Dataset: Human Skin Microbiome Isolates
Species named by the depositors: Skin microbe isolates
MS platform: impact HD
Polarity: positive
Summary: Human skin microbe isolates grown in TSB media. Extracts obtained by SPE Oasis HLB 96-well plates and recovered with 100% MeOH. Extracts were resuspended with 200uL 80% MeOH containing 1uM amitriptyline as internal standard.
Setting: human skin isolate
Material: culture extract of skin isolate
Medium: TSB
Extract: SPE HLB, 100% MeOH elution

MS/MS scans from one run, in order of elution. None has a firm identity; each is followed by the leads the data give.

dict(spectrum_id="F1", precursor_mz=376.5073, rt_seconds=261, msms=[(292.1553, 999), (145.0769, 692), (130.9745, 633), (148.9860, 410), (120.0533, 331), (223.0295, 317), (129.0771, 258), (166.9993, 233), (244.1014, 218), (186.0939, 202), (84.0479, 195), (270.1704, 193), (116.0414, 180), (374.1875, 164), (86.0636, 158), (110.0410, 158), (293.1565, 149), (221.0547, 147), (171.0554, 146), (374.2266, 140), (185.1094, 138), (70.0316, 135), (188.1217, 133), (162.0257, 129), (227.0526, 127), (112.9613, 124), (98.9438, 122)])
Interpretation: Reads as inorganic or metal-containing ion. A better scan would help confirm this. Estimated probability 0.78.

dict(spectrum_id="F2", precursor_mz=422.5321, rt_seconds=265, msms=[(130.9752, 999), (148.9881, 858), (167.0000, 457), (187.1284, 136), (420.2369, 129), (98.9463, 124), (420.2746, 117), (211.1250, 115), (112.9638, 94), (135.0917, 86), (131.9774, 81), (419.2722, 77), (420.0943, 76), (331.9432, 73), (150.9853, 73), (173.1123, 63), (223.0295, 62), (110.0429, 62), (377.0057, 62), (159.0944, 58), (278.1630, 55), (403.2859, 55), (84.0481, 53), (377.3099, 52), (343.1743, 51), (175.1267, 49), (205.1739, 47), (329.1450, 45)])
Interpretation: Reads as inorganic or metal-containing ion. Estimated probability 0.80.

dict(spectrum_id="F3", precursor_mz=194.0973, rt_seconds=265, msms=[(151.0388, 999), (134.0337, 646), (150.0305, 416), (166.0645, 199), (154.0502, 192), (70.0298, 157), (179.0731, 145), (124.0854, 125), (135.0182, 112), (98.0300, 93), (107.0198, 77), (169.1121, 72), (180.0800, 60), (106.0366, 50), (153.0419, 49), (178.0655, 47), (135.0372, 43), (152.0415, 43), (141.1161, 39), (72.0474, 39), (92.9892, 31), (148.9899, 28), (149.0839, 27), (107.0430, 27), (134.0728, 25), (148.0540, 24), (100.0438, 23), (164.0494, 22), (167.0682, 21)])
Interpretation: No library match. No formula scored well. Mass differences fit C2H4 to 166.0645.

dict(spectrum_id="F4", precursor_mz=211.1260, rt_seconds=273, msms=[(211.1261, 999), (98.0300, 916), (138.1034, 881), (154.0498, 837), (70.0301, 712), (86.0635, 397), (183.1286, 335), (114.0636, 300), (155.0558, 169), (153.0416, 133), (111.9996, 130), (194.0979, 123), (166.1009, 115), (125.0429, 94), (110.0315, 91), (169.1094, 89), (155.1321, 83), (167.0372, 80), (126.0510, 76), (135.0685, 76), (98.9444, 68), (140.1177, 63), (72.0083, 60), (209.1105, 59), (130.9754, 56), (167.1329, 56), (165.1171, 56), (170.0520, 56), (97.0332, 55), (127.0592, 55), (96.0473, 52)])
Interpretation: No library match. No formula scored well. Mass differences fit NH3 to 194.0979.

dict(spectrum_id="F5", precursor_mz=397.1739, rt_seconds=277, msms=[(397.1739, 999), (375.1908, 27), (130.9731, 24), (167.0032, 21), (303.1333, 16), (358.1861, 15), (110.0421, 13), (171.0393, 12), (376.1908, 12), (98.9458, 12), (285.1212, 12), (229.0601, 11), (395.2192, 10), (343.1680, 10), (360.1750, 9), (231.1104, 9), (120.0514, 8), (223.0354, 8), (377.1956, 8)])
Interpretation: Ion formula probably C20H26N2NaO5+. A better scan would help confirm this.

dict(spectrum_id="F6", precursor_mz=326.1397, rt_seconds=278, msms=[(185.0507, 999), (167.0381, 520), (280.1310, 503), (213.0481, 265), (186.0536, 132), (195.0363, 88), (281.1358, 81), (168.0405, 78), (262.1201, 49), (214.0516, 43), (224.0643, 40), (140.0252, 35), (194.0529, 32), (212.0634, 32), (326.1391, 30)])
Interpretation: Ion formula probably C19H20NO4+. Some main peaks are unassigned, so the spectrum may be mixed.

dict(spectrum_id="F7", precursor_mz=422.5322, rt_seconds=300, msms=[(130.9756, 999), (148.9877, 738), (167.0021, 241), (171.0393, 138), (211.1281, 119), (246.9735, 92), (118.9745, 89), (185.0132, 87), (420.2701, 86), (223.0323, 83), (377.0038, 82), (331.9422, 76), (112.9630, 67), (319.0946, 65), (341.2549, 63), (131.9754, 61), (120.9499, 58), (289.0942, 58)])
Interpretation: Reads as inorganic or metal-containing ion. Estimated probability 0.80.

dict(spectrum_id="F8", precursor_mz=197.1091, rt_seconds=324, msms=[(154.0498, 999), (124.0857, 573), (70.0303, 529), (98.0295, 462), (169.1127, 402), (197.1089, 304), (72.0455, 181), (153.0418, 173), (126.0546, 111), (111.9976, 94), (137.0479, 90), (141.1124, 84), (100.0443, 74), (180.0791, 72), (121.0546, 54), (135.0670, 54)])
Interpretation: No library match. No formula scored well. Mass differences fit CO to 169.1127.

dict(spectrum_id="F9", precursor_mz=717.4693, rt_seconds=330, msms=[(194.9836, 999), (311.2829, 369), (523.4706, 174), (717.4675, 125, "C36H71NaO10P+ precursor"), (628.2477, 105), (504.2603, 93), (524.4731, 78), (176.0157, 74), (522.2707, 74), (646.2573, 66), (247.0599, 60, "C13H11O5+"), (312.2874, 47), (195.9870, 39), (545.4571, 38), (505.2679, 32), (525.4744, 26), (86.0638, 26), (201.1045, 25), (129.0747, 25), (634.2582, 24), (176.9689, 22), (475.2436, 22), (433.1341, 22), (546.4673, 21)])
Interpretation: Ion formula probably C36H71NaO10P+. Estimated probability 0.52.

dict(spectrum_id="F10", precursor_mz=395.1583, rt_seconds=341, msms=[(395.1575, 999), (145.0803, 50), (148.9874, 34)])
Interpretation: Ion formula probably C20H24N2NaO5+. A better scan would help confirm this.

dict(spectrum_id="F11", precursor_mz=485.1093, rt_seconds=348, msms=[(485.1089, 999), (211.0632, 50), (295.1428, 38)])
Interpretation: Reads as siloxane background ion. A better scan would help confirm this. Estimated probability 0.93.

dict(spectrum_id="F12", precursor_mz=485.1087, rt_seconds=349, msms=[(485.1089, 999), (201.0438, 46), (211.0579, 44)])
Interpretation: Reads as siloxane background ion. A better scan would help confirm this. Estimated probability 0.93.

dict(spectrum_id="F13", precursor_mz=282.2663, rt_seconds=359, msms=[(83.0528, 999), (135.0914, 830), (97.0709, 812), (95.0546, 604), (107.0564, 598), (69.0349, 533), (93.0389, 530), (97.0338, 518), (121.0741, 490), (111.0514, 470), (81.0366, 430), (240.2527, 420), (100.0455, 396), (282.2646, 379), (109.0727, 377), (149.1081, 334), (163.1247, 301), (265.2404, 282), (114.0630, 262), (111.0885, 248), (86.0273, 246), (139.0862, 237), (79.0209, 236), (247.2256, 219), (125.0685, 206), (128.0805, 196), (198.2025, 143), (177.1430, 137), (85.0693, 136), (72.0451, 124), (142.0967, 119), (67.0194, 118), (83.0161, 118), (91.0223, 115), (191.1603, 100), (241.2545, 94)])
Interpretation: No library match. No formula scored well. Mass differences fit NH3 to 265.2404.

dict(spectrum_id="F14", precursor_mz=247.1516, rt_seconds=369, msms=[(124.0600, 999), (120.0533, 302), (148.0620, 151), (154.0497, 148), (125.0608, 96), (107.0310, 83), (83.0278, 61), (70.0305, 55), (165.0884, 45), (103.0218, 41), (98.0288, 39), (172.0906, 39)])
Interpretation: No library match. No formula scored well.

dict(spectrum_id="F15", precursor_mz=559.1298, rt_seconds=373, msms=[(559.1306, 999, "C26H25ClN6NaO3S+ precursor"), (223.0460, 22, "C6H9ClN6Na+"), (358.0619, 20), (195.0670, 19), (357.0574, 19), (284.9925, 17), (183.1295, 15), (301.0460, 15)])
Interpretation: Ion formula probably C26H25ClN6NaO3S+. A better scan would help confirm this. Estimated probability 0.69.
Ranked candidates for C26H25ClN6O3S [M+Na]+: N#CCCN(C1CCCC1)S(=O)(=O)c1ccc(Nc2ncc3c(n2)-c2ccc(Cl)cc2NC(=O)C3)cc1: 8% | [C-]#[N+]CCN(C1CCCC1)S(=O)(=O)c1ccc(Nc2ncc3c(n2)-c2ccc(Cl)cc2NC(=O)C3)cc1: 3% | none of these: 89%

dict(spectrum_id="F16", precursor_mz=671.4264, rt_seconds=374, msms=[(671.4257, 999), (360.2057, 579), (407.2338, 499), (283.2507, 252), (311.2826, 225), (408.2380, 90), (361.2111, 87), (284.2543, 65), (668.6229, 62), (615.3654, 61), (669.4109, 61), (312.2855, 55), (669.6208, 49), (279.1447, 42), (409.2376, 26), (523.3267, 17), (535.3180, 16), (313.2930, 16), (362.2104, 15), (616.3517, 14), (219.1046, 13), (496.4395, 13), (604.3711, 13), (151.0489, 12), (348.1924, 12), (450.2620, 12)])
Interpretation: Ion formula probably C34H65NaO9P+. This ion alone may not settle the call.
